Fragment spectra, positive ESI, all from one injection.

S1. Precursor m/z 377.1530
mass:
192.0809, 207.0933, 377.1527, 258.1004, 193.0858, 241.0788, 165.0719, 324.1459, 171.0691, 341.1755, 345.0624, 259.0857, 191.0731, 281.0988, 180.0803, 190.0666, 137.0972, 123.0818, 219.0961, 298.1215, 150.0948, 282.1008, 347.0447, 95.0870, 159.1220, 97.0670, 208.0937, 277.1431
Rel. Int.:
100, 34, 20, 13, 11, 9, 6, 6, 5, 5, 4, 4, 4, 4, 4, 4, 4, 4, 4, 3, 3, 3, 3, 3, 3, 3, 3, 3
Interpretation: Candidate ion formulas, none certain: C19H25N2O4S+ (92% of fragment height). Top candidate: [M+H]+ of C19H24N2O4S. If C19H25N2O4S+: fragment formulas: 259.0857 C17H11N2O+, 207.0933 C14H11N2+, 192.0809 C14H10N+, 191.0731 C8H15O3S+, 180.0803 C13H10N+, 165.0719 C13H9+. RT = 5.2 min

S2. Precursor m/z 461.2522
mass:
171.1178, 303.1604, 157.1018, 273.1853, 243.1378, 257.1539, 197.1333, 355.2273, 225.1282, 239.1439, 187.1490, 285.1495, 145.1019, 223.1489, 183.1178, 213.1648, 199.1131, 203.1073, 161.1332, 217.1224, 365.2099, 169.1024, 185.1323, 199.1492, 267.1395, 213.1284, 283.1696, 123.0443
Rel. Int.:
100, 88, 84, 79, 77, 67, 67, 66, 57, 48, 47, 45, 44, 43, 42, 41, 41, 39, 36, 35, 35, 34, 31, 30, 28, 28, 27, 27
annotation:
C13H15+, C18H23O4+, C12H13+, C18H25O2+, C16H19O2+, C17H21O2+, C15H17+, C23H31O3+, C16H17O+, C17H19O+, C14H19+, C18H21O3+, C11H13+, C17H19+, C14H15+, C16H21+, C14H15O+, C13H15O2+, C12H17+, C14H17O2+, C24H29O3+, C13H13+, C14H17+, C15H19+, C18H19O2+, C15H17O+, C19H23O2+, -
Interpretation: Ion C26H37O7+, likely [M+H]+ of C26H36O7; structure open. Estimated probability 0.72. RT = 5.3 min

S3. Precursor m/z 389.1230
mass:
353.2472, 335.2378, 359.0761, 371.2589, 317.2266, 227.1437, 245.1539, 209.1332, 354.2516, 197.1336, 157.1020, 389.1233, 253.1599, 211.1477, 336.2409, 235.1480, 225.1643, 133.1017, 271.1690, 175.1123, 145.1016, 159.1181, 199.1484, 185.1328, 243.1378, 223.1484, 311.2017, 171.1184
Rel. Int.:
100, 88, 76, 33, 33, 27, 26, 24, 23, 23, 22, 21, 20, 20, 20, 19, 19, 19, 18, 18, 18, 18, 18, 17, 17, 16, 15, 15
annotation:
-, -, C18H15O8+, -, -, C16H19O+, -, C16H17+, -, C15H17+, C12H13+, precursor, -, C16H19+, -, -, -, C10H13+, -, C12H15O+, C11H13+, C12H15+, -, C14H17+, C16H19O2+, C17H19+, -, C13H15+
Interpretation: Ion C20H21O8+, likely [M+H]+ of C20H20O8; structure open. Class: Flavonoids. This scan alone may not settle the call. Estimated probability 0.93. RT = 5.4 min

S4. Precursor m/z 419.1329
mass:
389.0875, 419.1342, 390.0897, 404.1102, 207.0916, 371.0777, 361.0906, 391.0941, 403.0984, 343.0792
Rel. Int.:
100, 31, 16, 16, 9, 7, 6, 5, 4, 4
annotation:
C19H17O9+, precursor, -, -, -, C19H15O8+, C18H17O8+, -, -, -
Interpretation: Tentatively 7-Hydroxy-3,3',4',5,6,8-hexamethoxyflavone, COc1ccc(-c2oc3c(OC)c(O)c(OC)c(OC)c3c(=O)c2OC)cc1OC or a related isomer (C21H22O9, [M+H]+). Estimated probability 0.53. RT = 5.5 min.
Candidates for C21H22O9 [M+H]+, with the chance of each: COc1ccc(-c2oc3c(OC)c(OC)c(OC)c(O)c3c(=O)c2OC)cc1OC (0.30); Natsudaidain, COc1ccc(-c2oc3c(OC)c(OC)c(OC)c(OC)c3c(=O)c2O)cc1OC (0.07); 7-Hydroxy-3,3',4',5,6,8-hexamethoxyflavone, COc1ccc(-c2oc3c(OC)c(O)c(OC)c(OC)c3c(=O)c2OC)cc1OC (0.05); Gardenin A, COc1cc(-c2cc(=O)c3c(O)c(OC)c(OC)c(OC)c3o2)cc(OC)c1OC (0.03); none of these (0.55)

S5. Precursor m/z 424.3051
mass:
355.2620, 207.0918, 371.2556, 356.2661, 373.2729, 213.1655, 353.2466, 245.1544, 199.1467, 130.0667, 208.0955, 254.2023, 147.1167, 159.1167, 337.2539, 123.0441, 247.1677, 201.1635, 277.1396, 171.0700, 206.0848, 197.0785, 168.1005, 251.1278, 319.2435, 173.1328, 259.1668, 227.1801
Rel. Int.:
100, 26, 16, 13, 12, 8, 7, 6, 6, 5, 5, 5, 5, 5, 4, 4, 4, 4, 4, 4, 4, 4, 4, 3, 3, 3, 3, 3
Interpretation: Best ion formula, uncertain: C24H42NO5+. RT = 5.7 min

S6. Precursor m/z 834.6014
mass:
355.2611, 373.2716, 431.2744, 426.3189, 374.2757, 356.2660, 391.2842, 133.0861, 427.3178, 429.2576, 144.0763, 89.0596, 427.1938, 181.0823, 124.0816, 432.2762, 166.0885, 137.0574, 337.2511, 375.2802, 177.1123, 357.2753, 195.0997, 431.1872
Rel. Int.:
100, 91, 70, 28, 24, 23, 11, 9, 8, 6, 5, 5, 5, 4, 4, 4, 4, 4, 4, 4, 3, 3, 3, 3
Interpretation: Best ion formula, uncertain: C48H84NO10+. Another ion of the same compound would help confirm this. RT = 5.8 min

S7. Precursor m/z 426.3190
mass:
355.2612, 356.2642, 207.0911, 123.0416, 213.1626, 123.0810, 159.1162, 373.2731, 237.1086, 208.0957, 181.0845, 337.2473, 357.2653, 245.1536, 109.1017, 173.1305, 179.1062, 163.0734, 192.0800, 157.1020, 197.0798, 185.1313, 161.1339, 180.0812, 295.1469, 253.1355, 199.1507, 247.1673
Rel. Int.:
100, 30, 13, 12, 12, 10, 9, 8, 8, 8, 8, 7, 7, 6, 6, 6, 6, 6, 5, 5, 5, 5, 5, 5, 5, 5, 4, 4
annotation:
C24H35O2+, -, -, -, C16H21+, -, C12H15+, C24H37O3+, -, C11H14NO3+, -, -, -, -, C8H13+, -, C11H15O2+, -, -, C12H13+, C10H13O4+, -, C12H17+, C13H10N+, -, -, C15H19+, -
Interpretation: Tentatively cholic acid, CC(CCC(=O)O)C1CCC2C3C(O)CC4CC(O)CCC4(C)C3CC(O)C12C or a related isomer (C24H40O5, [M+NH4]+). Estimated probability 0.70. RT = 5.8 min.
Candidates for C24H40O5 [M+NH4]+, with the chance of each: Muricholic acid, CC(CCC(=O)O)C1CCC2C3C(O)C(O)C4CC(O)CCC4(C)C3CCC12C (0.22); cholic acid, CC(CCC(=O)O)C1CCC2C3C(O)CC4CC(O)CCC4(C)C3CC(O)C12C (0.09); none of these (0.69)

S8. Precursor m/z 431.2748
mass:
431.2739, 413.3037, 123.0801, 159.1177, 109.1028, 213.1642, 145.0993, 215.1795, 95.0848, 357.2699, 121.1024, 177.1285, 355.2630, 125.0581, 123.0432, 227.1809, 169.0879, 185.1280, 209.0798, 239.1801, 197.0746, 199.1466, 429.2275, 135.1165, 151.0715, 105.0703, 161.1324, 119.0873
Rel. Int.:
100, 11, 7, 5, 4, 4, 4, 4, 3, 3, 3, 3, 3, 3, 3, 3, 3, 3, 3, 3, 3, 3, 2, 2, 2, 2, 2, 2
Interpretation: By mass alone: 159.1177 C12H15+, 121.1024 C9H13+, 109.1028 C8H13+, 105.0703 C8H9+. RT = 5.8 min

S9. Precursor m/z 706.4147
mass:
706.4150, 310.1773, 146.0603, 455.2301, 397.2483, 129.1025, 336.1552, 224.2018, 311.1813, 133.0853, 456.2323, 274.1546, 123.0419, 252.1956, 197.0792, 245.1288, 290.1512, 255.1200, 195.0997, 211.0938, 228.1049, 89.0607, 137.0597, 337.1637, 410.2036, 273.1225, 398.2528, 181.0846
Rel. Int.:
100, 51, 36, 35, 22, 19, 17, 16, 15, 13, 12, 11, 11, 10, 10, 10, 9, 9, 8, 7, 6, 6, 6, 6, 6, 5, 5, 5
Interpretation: By mass alone: 89.0607 C4H9O2+. RT = 5.9 min

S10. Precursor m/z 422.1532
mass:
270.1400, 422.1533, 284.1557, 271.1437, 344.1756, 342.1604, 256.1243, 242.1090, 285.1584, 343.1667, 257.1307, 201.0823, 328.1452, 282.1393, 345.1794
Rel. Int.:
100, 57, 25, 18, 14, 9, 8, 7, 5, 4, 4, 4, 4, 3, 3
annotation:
C16H17FN3+, precursor, C17H19FN3+, -, C19H23FN3O2+, C19H21FN3O2+, C15H15FN3+, C14H13FN3+, -, -, -, -, -, -, -
Interpretation: Tentatively CC(C)c1nc(N(C)S(C)(=O)=O)nc(-c2ccc(F)cc2)c1C=CC1OCCO1 or a related isomer (C20H24FN3O4S, [M+H]+). Estimated probability 0.52. RT = 6.4 min

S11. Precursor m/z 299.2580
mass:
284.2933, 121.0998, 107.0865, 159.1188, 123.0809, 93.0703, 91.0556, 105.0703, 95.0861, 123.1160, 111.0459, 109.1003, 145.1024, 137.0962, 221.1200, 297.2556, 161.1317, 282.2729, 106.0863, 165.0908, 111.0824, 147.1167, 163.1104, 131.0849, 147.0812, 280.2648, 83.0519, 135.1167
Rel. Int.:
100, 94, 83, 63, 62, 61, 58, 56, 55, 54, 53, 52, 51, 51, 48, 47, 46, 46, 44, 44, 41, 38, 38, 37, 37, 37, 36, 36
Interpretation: By mass alone: 95.0861 C7H11+, 93.0703 C7H9+, 91.0556 C7H7+. RT = 6.5 min

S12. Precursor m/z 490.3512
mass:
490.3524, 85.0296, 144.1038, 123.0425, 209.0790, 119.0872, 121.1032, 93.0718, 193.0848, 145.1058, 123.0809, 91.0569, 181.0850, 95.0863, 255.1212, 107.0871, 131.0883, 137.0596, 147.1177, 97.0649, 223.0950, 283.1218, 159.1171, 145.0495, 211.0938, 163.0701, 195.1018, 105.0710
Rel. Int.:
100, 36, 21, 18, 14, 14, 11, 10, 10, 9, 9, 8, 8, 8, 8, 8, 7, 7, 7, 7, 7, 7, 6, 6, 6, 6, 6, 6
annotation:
precursor, C4H5O2+, C7H14NO2+, -, -, C9H11+, -, -, -, -, -, -, C10H13O3+, C7H11+, -, C8H11+, -, C8H9O2+, C11H15+, C6H9O+, -, -, C12H15+, C6H9O4+, -, -, C11H15O3+, C8H9+
Interpretation: Best ion formula, uncertain: C29H48NO5+. Estimated probability 0.80. RT = 6.8 min

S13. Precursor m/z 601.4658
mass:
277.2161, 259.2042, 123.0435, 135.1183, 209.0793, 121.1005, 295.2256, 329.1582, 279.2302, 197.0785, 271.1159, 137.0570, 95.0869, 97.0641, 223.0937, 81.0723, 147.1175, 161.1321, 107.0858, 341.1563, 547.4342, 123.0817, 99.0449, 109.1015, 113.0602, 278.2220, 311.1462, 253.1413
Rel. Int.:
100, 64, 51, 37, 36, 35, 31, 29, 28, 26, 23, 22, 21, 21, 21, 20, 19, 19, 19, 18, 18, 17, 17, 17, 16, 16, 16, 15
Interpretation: Mass differences fit 3 H2O to 547.4342. By mass alone: 147.1175 C11H15+, 135.1183 C10H15+, 109.1015 C8H13+, 107.0858 C8H11+, 95.0869 C7H11+. RT = 6.9 min

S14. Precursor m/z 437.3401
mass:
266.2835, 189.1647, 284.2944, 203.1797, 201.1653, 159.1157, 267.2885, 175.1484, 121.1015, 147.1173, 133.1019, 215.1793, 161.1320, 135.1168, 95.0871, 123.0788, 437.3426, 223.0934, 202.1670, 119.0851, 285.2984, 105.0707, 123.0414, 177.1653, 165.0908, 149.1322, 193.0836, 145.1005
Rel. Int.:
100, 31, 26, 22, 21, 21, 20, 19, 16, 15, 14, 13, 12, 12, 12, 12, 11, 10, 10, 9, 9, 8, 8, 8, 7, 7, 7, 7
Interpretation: Composition C30H45O2+; not identified further. RT = 7.2 min

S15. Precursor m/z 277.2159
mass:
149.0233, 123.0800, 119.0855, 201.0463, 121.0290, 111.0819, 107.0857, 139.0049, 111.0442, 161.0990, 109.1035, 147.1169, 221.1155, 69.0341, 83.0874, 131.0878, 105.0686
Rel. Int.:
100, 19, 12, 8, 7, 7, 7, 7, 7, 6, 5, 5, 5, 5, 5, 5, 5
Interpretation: Composition C18H29O2+; not identified further. This scan alone may not settle the call. Some main peaks are unassigned, so the spectrum may be mixed. RT = 7.3 min

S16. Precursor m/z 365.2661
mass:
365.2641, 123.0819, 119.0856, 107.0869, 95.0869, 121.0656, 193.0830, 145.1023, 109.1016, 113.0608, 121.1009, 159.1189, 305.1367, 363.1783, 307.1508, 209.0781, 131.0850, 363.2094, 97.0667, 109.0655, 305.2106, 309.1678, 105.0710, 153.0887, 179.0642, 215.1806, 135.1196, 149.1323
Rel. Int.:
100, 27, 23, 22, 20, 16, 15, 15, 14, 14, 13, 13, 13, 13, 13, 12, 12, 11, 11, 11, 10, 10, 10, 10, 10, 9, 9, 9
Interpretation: By mass alone: 145.1023 C11H13+, 109.1016 C8H13+, 107.0869 C8H11+, 105.0710 C8H9+, 95.0869 C7H11+. Candidate ion formulas, none certain: C22H37O4+ (67% of fragment height). RT = 7.5 min

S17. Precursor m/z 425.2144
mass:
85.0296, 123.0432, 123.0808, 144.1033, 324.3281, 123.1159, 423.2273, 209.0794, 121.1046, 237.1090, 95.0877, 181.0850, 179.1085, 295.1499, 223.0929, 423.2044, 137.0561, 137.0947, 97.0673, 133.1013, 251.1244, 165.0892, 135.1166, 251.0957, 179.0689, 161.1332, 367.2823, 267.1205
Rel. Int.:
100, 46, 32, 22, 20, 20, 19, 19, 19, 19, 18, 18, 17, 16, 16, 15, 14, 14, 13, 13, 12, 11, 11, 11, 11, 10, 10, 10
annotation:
C4H5O2+, -, -, -, -, -, -, -, -, C11H18NaO4+, -, -, C11H15O2+, -, C10H16NaO4+, -, -, C7H14NaO+, -, C10H13+, C12H20NaO4+, C8H14NaO2+, C10H15+, -, C8H12NaO3+, C12H17+, -, C12H20NaO5+
Interpretation: Best ion formula, uncertain: C20H34NaO8+. The call may need more than this one scan. Estimated probability 0.68. RT = 7.7 min

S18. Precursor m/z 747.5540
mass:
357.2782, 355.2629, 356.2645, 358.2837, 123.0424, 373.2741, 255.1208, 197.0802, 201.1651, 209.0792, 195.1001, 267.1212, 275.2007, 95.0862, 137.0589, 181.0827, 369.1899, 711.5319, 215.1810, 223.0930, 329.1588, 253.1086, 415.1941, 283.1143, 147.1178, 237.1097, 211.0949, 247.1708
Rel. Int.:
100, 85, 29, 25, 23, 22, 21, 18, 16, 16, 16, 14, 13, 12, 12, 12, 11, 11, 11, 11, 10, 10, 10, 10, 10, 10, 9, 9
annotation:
C24H37O2+, C24H35O2+, -, -, -, C24H37O3+, -, C10H13O4+, C15H21+, -, -, C14H19O5+, C18H27O2+, C7H11+, C8H9O2+, -, -, C48H71O4+, C16H23+, -, -, C13H17O5+, -, C21H15O+, C11H15+, -, -, C16H23O2+
Interpretation: Best ion formula, uncertain: C48H75O6+. Another ion of the same compound would help confirm this. Estimated probability 0.65. RT = 8.0 min

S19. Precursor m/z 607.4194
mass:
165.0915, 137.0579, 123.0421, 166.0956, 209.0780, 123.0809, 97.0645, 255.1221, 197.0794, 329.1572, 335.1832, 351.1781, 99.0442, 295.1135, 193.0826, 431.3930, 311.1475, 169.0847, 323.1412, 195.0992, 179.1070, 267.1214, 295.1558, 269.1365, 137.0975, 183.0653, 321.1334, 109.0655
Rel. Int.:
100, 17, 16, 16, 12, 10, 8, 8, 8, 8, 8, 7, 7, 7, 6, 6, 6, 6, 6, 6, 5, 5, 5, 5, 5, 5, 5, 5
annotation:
C10H13O2+, -, -, -, -, -, C6H9O+, C13H19O5+, -, C23H21O2+, -, -, C5H7O2+, -, -, C29H51O2+, C16H23O6+, -, -, -, C11H15O2+, C14H19O5+, C16H23O5+, -, C9H13O+, C9H11O4+, C17H21O6+, C7H9O+
Interpretation: Best ion formula, uncertain: C35H59O8+. Estimated probability 0.79. RT = 8.2 min

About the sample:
Study organism: Homo sapiens
Mass spectrometer: maXis
Sample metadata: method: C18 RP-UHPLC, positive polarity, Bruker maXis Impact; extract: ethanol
Project: CIAO C18-LC-MS/MS Positive Polarity
Accession: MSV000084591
